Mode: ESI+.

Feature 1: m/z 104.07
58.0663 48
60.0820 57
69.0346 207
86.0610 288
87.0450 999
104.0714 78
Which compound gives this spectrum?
By mass alone: 87.0450 C4H7O2+, 86.0610 C4H8NO+. Elutes at 12.9 min.

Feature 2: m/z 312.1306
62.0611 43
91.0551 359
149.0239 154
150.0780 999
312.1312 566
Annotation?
By mass alone: 91.0551 C7H7+. Elutes at 12.8 min.

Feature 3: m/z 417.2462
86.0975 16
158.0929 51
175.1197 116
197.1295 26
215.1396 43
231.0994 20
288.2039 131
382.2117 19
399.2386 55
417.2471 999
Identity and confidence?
By mass alone: 158.0929 C6H12N3O2+, 86.0975 C5H12N+. Elutes at 12.9 min.

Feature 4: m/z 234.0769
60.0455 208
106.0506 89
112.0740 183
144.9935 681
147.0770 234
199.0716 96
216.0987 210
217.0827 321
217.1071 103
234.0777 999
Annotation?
By mass alone: 60.0455 C2H6NO+. Elutes at 12.6 min.

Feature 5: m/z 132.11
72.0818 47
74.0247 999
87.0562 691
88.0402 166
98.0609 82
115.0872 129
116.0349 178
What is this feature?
Unknown. Elutes at 12.8 min.

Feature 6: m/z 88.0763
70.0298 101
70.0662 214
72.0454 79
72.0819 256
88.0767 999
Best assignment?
By mass alone: 72.0819 C4H10N+, 72.0454 C3H6NO+, 70.0662 C4H8N+. Elutes at 12.9 min.

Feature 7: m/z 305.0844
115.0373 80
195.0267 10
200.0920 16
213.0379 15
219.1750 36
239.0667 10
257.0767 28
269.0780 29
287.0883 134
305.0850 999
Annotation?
No confident match or formula. Elutes at 12.6 min.

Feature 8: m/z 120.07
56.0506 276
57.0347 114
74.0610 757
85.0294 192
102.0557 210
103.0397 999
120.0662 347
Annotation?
No confident match or formula. Elutes at 12.7 min.

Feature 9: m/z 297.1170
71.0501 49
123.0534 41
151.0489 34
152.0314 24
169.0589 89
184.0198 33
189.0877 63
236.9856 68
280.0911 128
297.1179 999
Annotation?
By mass alone: 71.0501 C4H7O+. Elutes at 12.6 min.

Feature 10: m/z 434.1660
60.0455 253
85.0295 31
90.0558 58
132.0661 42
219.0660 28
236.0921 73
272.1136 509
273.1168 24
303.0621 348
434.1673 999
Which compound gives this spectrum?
By mass alone: 132.0661 C5H10NO3+, 90.0558 C3H8NO2+, 85.0295 C4H5O2+, 60.0455 C2H6NO+. Elutes at 12.5 min.

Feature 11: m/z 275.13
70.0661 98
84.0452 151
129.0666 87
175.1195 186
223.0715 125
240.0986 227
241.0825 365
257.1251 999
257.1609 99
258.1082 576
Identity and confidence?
By mass alone: 70.0661 C4H8N+. Elutes at 12.6 min.

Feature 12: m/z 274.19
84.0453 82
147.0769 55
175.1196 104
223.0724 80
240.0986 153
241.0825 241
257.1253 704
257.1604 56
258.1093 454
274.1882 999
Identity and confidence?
By mass alone: 84.0453 C4H6NO+. Elutes at 12.7 min.

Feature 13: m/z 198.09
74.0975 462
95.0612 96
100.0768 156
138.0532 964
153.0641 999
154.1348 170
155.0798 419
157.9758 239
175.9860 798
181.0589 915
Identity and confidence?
By mass alone: 100.0768 C5H10NO+, 95.0612 C5H7N2+, 74.0975 C4H12N+. Elutes at 12.9 min.

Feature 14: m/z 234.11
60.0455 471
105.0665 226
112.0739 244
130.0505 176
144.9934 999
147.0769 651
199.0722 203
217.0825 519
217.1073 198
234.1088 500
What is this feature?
By mass alone: 147.0769 C5H11N2O3+, 130.0505 C5H8NO3+, 105.0665 C3H9N2O2+, 60.0455 C2H6NO+. Elutes at 12.6 min.

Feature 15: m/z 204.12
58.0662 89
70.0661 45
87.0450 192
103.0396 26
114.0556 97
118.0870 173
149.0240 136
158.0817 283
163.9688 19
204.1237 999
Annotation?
Unassigned. Elutes at 12.8 min.

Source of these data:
Source: Avena barbata
MS platform: Q Exactive
Preparation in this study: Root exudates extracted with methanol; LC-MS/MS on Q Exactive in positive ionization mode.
Sample: setting: hydroponic culture; material: root exudate; time: 9 weeks; method: positive mode, MS/MS, Q Exactive; extract: methanol
Data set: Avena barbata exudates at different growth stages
